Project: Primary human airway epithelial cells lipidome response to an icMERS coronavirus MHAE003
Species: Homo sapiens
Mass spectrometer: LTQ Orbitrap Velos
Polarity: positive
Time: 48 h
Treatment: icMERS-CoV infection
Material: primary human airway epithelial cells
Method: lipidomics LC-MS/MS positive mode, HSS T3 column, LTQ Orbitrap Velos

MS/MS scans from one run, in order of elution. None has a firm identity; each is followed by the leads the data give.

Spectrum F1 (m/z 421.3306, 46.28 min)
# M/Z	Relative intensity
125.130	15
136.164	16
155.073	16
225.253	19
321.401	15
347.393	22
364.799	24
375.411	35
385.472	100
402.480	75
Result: Ion formula probably C26H45O4+.

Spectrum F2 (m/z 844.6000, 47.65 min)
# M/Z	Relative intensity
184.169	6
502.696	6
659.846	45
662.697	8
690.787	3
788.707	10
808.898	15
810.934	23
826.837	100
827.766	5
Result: Ion formula probably C46H87NO10P+. A better scan would help confirm this. Some main peaks are unassigned, so the spectrum may be mixed.

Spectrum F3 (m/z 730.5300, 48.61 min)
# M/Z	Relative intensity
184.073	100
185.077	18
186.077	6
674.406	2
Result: C40H77NO8P+; most likely C40H76NO8P as [M+H]+. No structure assigned. Class: Glycerophospholipids. Estimated probability 0.98.
Fragment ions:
- 184.073 C5H15NO4P+

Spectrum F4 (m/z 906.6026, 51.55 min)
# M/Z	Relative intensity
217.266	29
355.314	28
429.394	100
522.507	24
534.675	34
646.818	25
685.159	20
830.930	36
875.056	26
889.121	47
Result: Ion formula probably C47H89NO13P+. Some main peaks are unassigned, so the spectrum may be mixed.

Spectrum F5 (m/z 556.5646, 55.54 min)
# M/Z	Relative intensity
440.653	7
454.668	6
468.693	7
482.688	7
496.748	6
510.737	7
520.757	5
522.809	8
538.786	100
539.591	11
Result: Ion formula probably C35H74NO3+. A better scan would help confirm this. Some main peaks are unassigned, so the spectrum may be mixed.

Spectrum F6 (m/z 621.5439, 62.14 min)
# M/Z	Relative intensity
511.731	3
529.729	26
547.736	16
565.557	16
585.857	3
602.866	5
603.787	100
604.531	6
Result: Composition C39H73O5+; not identified further. A better scan would help confirm this. Some main peaks are unassigned, so the spectrum may be mixed.

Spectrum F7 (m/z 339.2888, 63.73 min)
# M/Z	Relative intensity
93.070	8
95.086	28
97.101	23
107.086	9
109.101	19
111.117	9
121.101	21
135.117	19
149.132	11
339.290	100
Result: C21H39O3+; most likely C21H40O4 as [M+H-H2O]+. No structure assigned. Estimated probability 0.84.
Fragment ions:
- 93.070 C7H9+
- 95.086 C7H11+
- 97.101 C7H13+
- 107.086 C8H11+
- 109.101 C8H13+
- 111.117 C8H15+
- 121.101 C9H13+
- 135.117 C10H15+
- 149.132 C11H17+
- 339.290 precursor

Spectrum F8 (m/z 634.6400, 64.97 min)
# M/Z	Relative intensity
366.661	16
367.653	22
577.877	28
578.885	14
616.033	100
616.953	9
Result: Ion formula probably C42H82NO2+. What was isolated is the M+2 isotope of that ion.

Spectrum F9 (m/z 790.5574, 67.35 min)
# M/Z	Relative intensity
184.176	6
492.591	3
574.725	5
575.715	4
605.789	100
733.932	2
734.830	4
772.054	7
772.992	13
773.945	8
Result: Composition C42H81NO10P+; not identified further. A better scan would help confirm this. Some main peaks are unassigned, so the spectrum may be mixed.

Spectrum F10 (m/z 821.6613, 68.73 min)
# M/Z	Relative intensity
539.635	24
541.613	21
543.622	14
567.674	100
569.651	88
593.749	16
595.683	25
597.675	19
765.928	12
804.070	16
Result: Ion formula probably C51H90NaO6+. A better scan would help confirm this.

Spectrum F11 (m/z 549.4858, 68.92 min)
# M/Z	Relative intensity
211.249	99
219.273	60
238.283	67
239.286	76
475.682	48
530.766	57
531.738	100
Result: Composition C35H65O4+; not identified further. A better scan would help confirm this.

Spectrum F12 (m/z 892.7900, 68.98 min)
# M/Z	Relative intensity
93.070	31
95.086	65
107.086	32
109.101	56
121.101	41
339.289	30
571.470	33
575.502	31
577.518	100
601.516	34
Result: C55H106NO7+; most likely C55H102O7 as [M+NH4]+. No structure assigned. Estimated probability 0.75.
Fragment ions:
- 93.070 C7H9+
- 95.086 C7H11+
- 107.086 C8H11+
- 109.101 C8H13+
- 121.101 C9H13+
- 339.289 C21H39O3+
- 575.502 C37H67O4+
- 577.518 C37H69O4+

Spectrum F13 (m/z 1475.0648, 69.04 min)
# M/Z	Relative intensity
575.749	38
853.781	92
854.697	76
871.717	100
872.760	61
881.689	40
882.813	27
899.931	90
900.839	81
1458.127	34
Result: Ion formula probably C81H154NO17P2+. Some main peaks are unassigned, so the spectrum may be mixed.

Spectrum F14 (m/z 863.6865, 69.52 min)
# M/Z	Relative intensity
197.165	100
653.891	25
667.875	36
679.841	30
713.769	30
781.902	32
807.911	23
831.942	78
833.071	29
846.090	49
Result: Ion formula probably C54H91N2O6+.

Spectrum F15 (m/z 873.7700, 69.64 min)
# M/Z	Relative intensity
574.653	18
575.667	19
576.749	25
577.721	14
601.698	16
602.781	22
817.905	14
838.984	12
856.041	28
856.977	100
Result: Ion formula probably C54H101N2O6+. Another ion of the same compound would help confirm this.

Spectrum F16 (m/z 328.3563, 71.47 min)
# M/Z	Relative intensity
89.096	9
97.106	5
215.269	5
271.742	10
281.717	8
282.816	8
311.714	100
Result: Ion formula probably C21H46NO+. Some main peaks are unassigned, so the spectrum may be mixed.

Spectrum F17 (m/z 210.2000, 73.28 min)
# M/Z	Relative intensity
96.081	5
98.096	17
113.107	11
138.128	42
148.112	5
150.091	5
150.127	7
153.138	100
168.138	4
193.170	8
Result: Unassigned.

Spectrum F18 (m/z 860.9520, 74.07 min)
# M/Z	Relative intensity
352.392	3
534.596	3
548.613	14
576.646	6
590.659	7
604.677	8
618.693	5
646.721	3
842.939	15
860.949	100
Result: Precursor loses H2O to 842.939.

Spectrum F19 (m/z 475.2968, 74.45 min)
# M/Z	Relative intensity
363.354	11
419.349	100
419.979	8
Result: Composition C28H44O4P+; not identified further. A better scan would help confirm this. Some main peaks are unassigned, so the spectrum may be mixed.

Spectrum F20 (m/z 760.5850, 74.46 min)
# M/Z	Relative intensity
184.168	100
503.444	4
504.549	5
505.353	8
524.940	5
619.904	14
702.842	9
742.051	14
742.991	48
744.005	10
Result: Ion formula probably C42H83NO8P+. Class: Glycerophospholipids. Estimated probability 0.81.
Fragment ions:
- 184.168 C11H22NO+
- 503.444 C33H59O3+
- 504.549 C35H70N+

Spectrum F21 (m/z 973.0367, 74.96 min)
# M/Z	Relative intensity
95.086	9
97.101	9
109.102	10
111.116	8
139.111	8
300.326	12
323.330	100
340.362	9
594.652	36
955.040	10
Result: Small ions: 111.116 C8H15+, 109.102 C8H13+, 97.101 C7H13+, 95.086 C7H11+.

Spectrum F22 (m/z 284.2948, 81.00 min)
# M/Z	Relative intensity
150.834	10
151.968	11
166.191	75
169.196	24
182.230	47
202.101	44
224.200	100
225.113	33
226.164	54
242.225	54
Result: Ion formula probably C18H38NO+. Some main peaks are unassigned, so the spectrum may be mixed.

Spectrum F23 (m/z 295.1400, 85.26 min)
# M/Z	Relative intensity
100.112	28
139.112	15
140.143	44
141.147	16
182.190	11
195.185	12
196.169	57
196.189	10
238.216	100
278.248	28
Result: Small ions: 140.143 C9H18N+, 100.112 C6H14N+.

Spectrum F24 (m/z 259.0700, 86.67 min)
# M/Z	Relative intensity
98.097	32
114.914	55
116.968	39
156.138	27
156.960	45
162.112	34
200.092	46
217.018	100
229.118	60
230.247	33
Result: Unassigned.

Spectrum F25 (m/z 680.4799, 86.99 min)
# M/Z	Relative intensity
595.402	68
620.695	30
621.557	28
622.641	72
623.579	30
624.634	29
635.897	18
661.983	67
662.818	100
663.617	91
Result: Ion formula probably C42H67NO4P+. Another ion of the same compound would help confirm this.

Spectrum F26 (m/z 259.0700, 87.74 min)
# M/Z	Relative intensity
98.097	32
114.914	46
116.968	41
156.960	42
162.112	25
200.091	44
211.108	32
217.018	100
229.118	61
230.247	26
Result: No annotation.

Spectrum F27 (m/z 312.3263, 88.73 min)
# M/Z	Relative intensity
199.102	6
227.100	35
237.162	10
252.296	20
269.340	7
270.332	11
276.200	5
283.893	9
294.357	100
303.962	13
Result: Ion formula probably C20H42NO+. A better scan would help confirm this. Some main peaks are unassigned, so the spectrum may be mixed.
